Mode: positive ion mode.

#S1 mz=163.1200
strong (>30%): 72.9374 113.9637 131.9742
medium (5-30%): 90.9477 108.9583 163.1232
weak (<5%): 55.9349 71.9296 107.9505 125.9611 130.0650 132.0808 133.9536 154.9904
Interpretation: Likely inorganic or metal-containing ion. (p = 0.80). It comes off at 626 s.

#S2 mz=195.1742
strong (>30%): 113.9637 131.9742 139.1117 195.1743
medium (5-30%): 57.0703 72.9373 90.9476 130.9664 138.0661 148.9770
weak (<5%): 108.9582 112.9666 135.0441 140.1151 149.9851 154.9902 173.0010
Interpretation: Tentative composition C13H23O+. This spectrum alone may not be enough to confirm it. Some main peaks are unassigned, so the spectrum may be mixed. It comes off at 633 s.

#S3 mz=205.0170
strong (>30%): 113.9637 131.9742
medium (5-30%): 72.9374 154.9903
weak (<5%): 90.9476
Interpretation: Likely inorganic or metal-containing ion. (p = 0.80). It comes off at 621 s.

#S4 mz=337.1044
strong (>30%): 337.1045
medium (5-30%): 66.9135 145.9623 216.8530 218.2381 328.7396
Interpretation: Tentative composition C18H18NaO5+. It comes off at 629 s.

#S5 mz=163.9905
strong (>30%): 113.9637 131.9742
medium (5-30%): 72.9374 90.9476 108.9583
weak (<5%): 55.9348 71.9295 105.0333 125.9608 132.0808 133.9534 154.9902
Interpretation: Likely inorganic or metal-containing ion. (p = 0.80). It comes off at 638 s.

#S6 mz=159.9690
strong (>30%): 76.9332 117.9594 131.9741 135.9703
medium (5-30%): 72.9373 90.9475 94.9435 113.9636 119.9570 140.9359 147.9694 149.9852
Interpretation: Likely inorganic or metal-containing ion. (p = 0.80). It comes off at 635 s.

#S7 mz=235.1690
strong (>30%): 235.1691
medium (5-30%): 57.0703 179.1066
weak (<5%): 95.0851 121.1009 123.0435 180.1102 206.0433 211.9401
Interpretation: Tentatively 3,5-Ditert-butyl-4-hydroxybenzaldehyde, CC(C)(C)c1cc(C=O)cc(C(C)(C)C)c1O or a related isomer (C15H22O2, [M+H]+). (p = 0.59). It comes off at 633 s.
Candidates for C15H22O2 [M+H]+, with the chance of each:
3,5-Ditert-butyl-4-hydroxybenzaldehyde, CC(C)(C)c1cc(C=O)cc(C(C)(C)C)c1O 44%
3,5-Di-tert-butylsalicylaldehyde, CC(C)(C)c1cc(C=O)c(O)c(C(C)(C)C)c1 6%
none of these 50%
Annotated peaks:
57.0703: C4H9+
95.0851: C7H11+
179.1066: C11H15O2+
235.1691: precursor

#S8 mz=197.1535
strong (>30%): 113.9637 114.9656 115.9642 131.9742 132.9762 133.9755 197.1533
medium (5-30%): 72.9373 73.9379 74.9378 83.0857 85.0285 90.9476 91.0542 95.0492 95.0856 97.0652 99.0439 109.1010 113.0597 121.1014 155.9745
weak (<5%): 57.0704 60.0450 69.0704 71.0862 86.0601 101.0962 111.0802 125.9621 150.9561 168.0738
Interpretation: Likely inorganic or metal-containing ion. (p = 0.80). It comes off at 628 s.

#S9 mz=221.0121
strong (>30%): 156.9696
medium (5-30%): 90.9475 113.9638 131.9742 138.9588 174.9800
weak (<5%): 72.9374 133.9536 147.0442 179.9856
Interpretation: Likely inorganic or metal-containing ion. (p = 0.80). It comes off at 628 s.

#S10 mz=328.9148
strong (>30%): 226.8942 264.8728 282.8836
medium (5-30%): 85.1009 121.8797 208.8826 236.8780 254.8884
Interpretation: Likely inorganic or metal-containing ion. (p = 0.80). It comes off at 629 s.

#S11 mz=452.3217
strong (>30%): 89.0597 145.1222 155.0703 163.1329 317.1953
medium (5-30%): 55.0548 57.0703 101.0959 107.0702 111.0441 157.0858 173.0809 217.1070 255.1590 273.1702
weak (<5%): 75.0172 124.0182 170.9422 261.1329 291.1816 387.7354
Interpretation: Likely Bis[2-(2-butoxyethoxy)ethyl] hexandioate, CCCCOCCOCCOC(=O)CCCCC(=O)OCCOCCOCCCC (C22H42O8, [M+NH4]+). (p = 0.70). It comes off at 634 s.
Candidates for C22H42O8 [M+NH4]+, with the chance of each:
Bis[2-(2-butoxyethoxy)ethyl] hexandioate, CCCCOCCOCCOC(=O)CCCCC(=O)OCCOCCOCCCC 70%
none of these 30%
Annotated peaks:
55.0548: C4H7+
57.0703: C4H9+ (piece *CCCC)
89.0597: C4H9O2+
101.0959: C6H13O+ (piece *CCOCCCC)
107.0702: C4H11O3+
111.0441: C6H7O2+
145.1222: C8H17O2+ (piece *CCOCCOCCCC)
155.0703: C8H11O3+
157.0858: C8H13O3+
163.1329: C8H19O3+ (piece *OCCOCCOCCCC)
173.0809: C8H13O4+
217.1070: C10H17O5+

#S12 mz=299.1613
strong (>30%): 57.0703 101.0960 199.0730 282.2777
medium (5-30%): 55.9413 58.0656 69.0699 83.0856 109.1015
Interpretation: Likely Bis(2-butoxyethyl) hydrogen phosphate, CCCCOCCOP(=O)(O)OCCOCCCC (C12H27O6P, [M+H]+). Class: Organic phosphoric acids and derivatives. (p = 0.81). It comes off at 636 s.
Candidates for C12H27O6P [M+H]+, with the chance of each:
Bis(2-butoxyethyl) hydrogen phosphate, CCCCOCCOP(=O)(O)OCCOCCCC 81%
bis[2-(2-methylpropoxy)ethyl] hydrogen phosphate, CC(C)COCCOP(=O)(O)OCCOCC(C)C 5%
none of these 14%
Annotated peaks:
57.0703: C4H9+ (piece *CCCC)
69.0699: C5H9+
83.0856: C6H11+
101.0960: C6H13O+ (piece *CCOCCCC)
109.1015: C8H13+
199.0730: C6H16O5P+ (piece *OP(=O)(O)OCCOCCCC)

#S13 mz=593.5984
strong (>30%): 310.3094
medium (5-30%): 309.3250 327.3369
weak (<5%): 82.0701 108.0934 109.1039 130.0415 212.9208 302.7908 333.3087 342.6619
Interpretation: Tentatively CCCCCCCCCCCCCCCCCC(=O)NCCNC(=O)CCCCCCCCCCCCCCCCC or a related isomer (C38H76N2O2, [M+H]+). Class: Fatty Acyls. (p = 0.52). It comes off at 639 s.
Candidates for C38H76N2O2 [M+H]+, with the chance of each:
CCCCCCCCCCCCCCCCCC(=O)NCCNC(=O)CCCCCCCCCCCCCCCCC 43%
none of these 57%
Annotated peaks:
310.3094: C20H40NO+
327.3369: C20H43N2O+

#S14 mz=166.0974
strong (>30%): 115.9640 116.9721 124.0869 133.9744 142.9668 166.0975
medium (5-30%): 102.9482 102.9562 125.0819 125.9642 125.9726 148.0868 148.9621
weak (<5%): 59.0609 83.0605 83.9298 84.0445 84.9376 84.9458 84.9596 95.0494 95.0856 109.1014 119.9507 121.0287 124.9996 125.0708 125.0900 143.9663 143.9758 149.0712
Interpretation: Tentative composition C8H12N3O+. A better scan would help confirm this. Some main peaks are unassigned, so the spectrum may be mixed. It comes off at 635 s.

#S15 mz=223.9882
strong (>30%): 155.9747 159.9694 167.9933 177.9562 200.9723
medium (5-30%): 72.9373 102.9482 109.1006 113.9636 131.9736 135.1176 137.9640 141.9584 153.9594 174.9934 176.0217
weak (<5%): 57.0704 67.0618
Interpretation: Likely inorganic or metal-containing ion. (p = 0.65). It comes off at 639 s.

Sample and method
Acquired on: Q Exactive
Method: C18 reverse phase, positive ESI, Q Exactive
Run type: blank
Project: ONR Primary Bile acids
